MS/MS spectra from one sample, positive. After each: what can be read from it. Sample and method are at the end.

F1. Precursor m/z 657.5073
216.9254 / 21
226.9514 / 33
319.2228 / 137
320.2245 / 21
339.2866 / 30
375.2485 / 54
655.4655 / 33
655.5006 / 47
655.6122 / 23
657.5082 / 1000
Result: Best ion formula, uncertain: C39H70NaO6+. RT 638 s.
Assigned peaks: 319.2228 C18H32NaO3+; 339.2866 C19H40NaO3+; 375.2485 C21H36NaO4+; 657.5082 C39H70NaO6+ precursor

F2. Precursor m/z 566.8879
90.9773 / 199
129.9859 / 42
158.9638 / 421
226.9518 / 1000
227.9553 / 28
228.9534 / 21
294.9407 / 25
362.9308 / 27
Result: Reads as inorganic or metal-containing ion. RT 639 s.

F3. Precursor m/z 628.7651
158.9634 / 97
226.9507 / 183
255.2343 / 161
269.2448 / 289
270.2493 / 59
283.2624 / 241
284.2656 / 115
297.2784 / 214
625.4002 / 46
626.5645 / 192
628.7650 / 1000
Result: Reads as inorganic or metal-containing ion. A better scan would help confirm this. RT 644 s.

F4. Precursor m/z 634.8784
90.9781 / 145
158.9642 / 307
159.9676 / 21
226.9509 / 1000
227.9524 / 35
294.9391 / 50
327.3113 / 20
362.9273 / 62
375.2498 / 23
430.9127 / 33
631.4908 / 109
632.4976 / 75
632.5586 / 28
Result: Reads as inorganic or metal-containing ion. RT 646 s.

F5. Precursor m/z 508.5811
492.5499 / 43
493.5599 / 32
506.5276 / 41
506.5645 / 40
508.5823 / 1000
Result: Composition C35H74N+; not identified further. A better scan would help confirm this. RT 648 s.

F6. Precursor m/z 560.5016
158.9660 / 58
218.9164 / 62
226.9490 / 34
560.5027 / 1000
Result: Composition C34H67NNaO3+; not identified further. This ion alone may not settle the call. RT 651 s.

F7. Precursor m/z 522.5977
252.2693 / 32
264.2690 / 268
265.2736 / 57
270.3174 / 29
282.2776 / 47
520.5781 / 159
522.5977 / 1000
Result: Best ion formula, uncertain: C36H76N+. RT 653 s.

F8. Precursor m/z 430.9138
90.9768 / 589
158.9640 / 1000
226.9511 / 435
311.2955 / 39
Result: Reads as salt cluster ion (C6H6O12Na7+). RT 655 s.

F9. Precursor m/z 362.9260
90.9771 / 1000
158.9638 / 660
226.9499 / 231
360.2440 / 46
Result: Reads as inorganic or metal-containing ion. RT 655 s.

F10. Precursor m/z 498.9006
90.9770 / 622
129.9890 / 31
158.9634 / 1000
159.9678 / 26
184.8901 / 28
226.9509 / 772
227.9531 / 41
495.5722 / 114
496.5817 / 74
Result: Reads as salt cluster ion (C7H3O10F6Na6+). RT 658 s.

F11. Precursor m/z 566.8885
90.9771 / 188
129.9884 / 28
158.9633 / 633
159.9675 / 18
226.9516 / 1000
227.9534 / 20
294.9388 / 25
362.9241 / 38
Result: Reads as inorganic or metal-containing ion. RT 669 s.

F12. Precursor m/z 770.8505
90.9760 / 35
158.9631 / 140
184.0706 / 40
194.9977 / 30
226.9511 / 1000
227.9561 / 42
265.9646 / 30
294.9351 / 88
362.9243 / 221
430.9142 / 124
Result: Reads as salt cluster ion (C11H7O18F6Na10+). A better scan would help confirm this. RT 674 s.

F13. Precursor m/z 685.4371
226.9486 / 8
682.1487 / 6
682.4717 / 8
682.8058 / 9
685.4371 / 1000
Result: Composition C42H63NaO4P+; not identified further. This ion alone may not settle the call. RT 677 s.

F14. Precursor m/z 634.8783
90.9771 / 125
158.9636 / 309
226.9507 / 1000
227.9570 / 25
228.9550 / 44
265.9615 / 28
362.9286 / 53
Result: Reads as inorganic or metal-containing ion. RT 683 s.

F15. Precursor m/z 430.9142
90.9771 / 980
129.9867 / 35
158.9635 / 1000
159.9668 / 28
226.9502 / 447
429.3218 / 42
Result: Reads as salt cluster ion (C6H6O12Na7+). RT 686 s.

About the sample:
Sample origin: Mus musculus
Mass spectrometer: impact
Preparation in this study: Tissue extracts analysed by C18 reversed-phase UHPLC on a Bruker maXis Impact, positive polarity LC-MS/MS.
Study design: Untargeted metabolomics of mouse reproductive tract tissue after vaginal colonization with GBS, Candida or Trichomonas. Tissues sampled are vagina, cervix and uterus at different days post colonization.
Run details: method: C18 RP-UHPLC positive maXis Impact; treatment: GBS colonization; material: uterus
Tags: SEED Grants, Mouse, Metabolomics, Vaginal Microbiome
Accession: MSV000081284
